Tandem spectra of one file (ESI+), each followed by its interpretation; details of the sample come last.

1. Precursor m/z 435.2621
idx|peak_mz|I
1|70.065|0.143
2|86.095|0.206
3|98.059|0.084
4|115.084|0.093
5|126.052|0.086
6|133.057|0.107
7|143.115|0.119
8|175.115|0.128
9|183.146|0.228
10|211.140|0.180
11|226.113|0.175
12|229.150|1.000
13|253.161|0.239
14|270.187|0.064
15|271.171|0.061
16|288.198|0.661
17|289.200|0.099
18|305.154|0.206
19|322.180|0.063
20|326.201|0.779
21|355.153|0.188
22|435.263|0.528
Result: Ion formula probably C22H35N4O5+. This spectrum alone may not be enough to confirm it. Elutes at 3.8 min.

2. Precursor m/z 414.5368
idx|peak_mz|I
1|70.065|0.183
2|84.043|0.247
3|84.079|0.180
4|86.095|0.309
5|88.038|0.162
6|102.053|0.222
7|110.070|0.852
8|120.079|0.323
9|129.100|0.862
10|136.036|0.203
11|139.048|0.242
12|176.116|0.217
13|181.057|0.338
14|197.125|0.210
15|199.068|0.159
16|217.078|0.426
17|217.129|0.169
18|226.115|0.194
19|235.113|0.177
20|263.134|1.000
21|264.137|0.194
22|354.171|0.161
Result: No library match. No confident formula. Small ions: 88.038 C3H6NO2+, 86.095 C5H12N+, 70.065 C4H8N+. Elutes at 3.8 min.

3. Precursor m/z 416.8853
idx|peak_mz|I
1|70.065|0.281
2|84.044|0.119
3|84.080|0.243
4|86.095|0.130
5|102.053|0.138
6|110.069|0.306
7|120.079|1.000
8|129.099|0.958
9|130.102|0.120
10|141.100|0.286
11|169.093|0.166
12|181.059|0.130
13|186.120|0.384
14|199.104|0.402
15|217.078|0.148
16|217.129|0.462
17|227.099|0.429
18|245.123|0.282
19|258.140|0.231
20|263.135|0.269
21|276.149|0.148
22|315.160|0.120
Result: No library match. No confident formula. Small ions: 86.095 C5H12N+, 84.080 C5H10N+, 84.044 C4H6NO+, 70.065 C4H8N+. Elutes at 3.8 min.

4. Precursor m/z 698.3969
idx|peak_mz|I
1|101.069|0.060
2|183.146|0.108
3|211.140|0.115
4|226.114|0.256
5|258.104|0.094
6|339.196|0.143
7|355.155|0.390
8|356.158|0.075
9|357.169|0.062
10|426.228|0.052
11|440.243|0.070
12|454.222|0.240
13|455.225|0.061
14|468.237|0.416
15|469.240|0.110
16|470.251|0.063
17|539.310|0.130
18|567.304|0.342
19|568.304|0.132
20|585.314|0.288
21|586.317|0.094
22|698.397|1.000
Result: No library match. No confident formula. Elutes at 3.8 min.

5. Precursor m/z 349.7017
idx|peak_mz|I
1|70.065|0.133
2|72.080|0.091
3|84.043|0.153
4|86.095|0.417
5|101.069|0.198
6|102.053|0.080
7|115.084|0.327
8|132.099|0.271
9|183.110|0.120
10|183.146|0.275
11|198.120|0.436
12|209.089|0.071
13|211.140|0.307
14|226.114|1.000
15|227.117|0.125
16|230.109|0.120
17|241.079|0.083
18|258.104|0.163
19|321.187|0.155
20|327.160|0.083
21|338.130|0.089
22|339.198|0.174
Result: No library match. No confident formula. Small ions: 86.095 C5H12N+, 72.080 C4H10N+, 70.065 C4H8N+. Elutes at 3.8 min.

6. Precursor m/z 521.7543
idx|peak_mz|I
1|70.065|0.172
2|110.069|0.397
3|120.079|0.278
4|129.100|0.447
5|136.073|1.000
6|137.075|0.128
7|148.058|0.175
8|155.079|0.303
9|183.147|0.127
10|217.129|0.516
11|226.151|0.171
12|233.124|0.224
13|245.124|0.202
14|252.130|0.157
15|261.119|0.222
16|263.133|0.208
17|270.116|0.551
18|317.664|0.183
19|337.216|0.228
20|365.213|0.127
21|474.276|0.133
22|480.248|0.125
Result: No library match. No confident formula. Small ions: 70.065 C4H8N+. Elutes at 3.8 min.

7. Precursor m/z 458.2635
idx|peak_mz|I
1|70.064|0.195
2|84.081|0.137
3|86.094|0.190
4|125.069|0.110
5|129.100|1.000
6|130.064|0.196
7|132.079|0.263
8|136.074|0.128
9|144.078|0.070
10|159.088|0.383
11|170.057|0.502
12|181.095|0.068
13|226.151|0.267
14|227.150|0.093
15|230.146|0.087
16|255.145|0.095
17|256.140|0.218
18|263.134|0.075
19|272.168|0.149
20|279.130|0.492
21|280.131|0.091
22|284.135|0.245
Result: Ion formula probably C20H36N5O7+. This spectrum alone may not be enough to confirm it. (p = 0.56). Elutes at 3.9 min.
Peak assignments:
- m/z 70.064 C4H8N+
- m/z 84.081 C5H10N+
- m/z 170.057 C6H8N3O3+
- m/z 226.151 C6H20N5O4+
- m/z 227.150 C10H19N4O2+
- m/z 263.134 C9H19N4O5+
- m/z 279.130 C9H19N4O6+
- m/z 284.135 C11H18N5O4+

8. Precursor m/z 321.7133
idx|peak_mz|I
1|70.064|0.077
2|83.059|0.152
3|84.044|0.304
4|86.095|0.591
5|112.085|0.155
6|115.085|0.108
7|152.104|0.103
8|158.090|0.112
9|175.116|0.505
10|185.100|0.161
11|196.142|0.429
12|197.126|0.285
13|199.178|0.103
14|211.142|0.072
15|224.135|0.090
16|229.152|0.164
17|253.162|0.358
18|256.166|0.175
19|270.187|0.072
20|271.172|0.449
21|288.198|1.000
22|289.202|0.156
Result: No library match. No confident formula. Small ions: 86.095 C5H12N+, 84.044 C4H6NO+, 70.064 C4H8N+. Elutes at 3.9 min.

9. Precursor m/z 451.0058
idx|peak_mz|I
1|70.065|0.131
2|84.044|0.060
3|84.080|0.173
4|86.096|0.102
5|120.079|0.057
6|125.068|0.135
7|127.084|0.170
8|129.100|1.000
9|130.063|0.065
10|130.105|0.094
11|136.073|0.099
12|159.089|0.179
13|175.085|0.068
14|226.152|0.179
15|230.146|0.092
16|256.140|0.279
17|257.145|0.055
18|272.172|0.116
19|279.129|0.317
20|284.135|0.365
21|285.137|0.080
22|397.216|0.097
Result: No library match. No confident formula. Small ions: 86.096 C5H12N+, 84.080 C5H10N+, 84.044 C4H6NO+, 70.065 C4H8N+. Elutes at 3.9 min.

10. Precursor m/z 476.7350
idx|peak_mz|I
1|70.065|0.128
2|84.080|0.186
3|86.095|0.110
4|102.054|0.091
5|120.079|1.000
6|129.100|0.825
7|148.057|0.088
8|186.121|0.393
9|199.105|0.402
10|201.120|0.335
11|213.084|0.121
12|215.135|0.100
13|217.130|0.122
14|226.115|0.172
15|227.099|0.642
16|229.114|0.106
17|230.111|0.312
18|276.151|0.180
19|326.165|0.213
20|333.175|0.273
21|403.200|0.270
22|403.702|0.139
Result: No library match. No confident formula. Small ions: 102.054 C4H8NO2+, 86.095 C5H12N+, 84.080 C5H10N+, 70.065 C4H8N+. Elutes at 3.9 min.

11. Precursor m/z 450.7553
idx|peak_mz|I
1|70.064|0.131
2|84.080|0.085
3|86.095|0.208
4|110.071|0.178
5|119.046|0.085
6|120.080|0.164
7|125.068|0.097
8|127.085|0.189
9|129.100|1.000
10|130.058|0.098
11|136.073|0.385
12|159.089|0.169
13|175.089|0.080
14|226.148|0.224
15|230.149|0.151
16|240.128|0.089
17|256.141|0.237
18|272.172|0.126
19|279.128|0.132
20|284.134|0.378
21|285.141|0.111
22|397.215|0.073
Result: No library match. No confident formula. Small ions: 86.095 C5H12N+, 84.080 C5H10N+, 70.064 C4H8N+. Elutes at 3.9 min.

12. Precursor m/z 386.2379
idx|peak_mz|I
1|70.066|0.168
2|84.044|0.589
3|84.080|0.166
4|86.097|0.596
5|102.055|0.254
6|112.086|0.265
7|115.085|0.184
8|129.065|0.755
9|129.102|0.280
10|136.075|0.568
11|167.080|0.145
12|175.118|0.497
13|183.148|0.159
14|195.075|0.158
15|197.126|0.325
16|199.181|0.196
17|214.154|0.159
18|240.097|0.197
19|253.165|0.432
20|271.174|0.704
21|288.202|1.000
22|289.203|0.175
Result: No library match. No confident formula. Small ions: 102.055 C4H8NO2+, 86.097 C5H12N+, 84.080 C5H10N+, 84.044 C4H6NO+, 70.066 C4H8N+. Elutes at 4.0 min.

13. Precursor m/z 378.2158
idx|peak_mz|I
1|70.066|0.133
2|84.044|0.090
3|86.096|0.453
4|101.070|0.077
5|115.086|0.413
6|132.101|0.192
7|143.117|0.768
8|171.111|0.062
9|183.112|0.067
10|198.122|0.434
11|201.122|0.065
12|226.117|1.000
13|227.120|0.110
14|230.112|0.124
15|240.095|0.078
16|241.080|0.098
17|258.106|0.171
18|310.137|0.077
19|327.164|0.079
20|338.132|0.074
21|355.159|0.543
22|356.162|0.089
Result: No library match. No confident formula. Small ions: 115.086 C5H11N2O+, 101.070 C4H9N2O+, 86.096 C5H12N+, 84.044 C4H6NO+, 70.066 C4H8N+. Elutes at 4.0 min.

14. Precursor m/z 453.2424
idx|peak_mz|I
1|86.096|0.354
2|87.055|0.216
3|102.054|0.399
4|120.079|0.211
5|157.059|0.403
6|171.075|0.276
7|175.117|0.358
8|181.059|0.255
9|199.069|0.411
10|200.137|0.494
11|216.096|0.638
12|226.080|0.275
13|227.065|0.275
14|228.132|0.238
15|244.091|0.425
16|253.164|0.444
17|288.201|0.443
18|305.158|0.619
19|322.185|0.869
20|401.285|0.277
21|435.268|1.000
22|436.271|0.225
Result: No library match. No confident formula. Small ions: 102.054 C4H8NO2+, 87.055 C3H7N2O+, 86.096 C5H12N+. Elutes at 4.0 min.

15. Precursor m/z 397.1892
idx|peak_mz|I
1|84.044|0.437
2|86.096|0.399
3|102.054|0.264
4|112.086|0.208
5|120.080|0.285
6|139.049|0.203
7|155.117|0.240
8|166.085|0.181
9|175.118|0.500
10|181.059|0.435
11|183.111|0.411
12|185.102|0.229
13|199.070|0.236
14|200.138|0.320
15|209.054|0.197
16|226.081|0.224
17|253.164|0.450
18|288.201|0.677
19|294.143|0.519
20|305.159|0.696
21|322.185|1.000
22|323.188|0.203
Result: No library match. No confident formula. Small ions: 102.054 C4H8NO2+, 86.096 C5H12N+, 84.044 C4H6NO+. Elutes at 4.0 min.

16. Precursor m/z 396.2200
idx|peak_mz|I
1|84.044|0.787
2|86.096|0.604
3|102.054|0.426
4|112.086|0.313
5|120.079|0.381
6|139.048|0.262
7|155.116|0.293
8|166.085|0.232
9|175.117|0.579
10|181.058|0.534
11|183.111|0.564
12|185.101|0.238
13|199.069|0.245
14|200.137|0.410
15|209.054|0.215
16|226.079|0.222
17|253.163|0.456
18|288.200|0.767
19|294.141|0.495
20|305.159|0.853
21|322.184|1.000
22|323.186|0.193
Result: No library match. No confident formula. Small ions: 102.054 C4H8NO2+, 86.096 C5H12N+, 84.044 C4H6NO+. Elutes at 4.1 min.

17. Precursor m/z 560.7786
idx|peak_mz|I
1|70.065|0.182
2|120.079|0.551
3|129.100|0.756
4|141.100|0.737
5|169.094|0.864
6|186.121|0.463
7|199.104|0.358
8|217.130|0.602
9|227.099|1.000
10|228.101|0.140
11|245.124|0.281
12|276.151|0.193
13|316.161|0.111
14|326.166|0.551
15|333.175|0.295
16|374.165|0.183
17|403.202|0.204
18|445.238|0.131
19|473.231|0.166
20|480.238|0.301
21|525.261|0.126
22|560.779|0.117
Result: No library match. No confident formula. Small ions: 70.065 C4H8N+. Elutes at 4.1 min.

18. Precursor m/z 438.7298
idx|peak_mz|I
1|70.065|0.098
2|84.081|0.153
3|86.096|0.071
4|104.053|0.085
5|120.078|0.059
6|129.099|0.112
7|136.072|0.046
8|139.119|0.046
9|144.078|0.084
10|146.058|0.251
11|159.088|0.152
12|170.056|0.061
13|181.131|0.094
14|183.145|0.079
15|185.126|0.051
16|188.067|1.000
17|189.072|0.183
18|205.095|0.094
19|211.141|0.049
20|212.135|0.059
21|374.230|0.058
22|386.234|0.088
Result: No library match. No confident formula. Small ions: 86.096 C5H12N+, 84.081 C5H10N+, 70.065 C4H8N+. Elutes at 4.1 min.

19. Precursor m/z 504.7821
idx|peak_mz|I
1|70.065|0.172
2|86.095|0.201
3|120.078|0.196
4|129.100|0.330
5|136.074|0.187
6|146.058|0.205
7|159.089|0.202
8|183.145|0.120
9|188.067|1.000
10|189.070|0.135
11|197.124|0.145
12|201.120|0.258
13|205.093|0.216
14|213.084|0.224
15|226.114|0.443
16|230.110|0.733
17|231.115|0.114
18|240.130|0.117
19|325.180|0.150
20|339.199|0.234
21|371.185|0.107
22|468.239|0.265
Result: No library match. No confident formula. Small ions: 70.065 C4H8N+. Elutes at 4.1 min.

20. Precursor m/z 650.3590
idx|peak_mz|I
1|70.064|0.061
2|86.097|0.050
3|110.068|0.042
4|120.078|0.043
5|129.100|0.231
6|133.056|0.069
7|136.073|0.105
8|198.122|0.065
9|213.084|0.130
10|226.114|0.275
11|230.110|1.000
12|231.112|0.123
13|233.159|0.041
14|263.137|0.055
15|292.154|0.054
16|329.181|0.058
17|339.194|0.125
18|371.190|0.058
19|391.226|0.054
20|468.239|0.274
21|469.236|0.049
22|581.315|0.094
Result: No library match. No confident formula. Small ions: 86.097 C5H12N+, 70.064 C4H8N+. Elutes at 4.1 min.

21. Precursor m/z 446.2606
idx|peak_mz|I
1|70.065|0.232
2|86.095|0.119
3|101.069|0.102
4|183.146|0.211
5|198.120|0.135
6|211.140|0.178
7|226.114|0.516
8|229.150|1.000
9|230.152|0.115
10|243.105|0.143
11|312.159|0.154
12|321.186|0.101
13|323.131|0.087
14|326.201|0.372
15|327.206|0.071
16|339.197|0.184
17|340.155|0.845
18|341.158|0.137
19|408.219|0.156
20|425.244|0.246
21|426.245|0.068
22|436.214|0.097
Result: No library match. No confident formula. Small ions: 86.095 C5H12N+, 70.065 C4H8N+. Elutes at 4.2 min.

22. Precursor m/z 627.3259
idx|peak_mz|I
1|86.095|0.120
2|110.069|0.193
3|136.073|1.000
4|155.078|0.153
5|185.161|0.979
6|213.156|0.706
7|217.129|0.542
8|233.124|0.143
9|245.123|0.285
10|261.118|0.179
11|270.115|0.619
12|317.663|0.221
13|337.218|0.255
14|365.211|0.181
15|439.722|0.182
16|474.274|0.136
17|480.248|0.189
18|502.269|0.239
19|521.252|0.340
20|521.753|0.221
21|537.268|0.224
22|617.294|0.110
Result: Likely formula C30H42N8O7 ([M+H]+, ion C30H43N8O7+). (p = 0.85). Elutes at 4.2 min.
Peak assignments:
- m/z 217.129 C8H17N4O3+
- m/z 233.124 C8H17N4O4+
- m/z 245.123 C9H17N4O4+
- m/z 261.118 C9H17N4O5+
- m/z 521.252 C27H33N6O5+

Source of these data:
Source given for the study: food metagenome
MS platform: maXis
Study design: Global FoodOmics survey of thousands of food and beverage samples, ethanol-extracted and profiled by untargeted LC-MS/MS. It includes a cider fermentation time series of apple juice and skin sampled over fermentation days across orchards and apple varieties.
Sample: extract: ethanol-water; material: food; method: C18 reverse phase, positive ESI, maXis Impact HD
Project: GFOP - Food - Plate1-26;28
Accession: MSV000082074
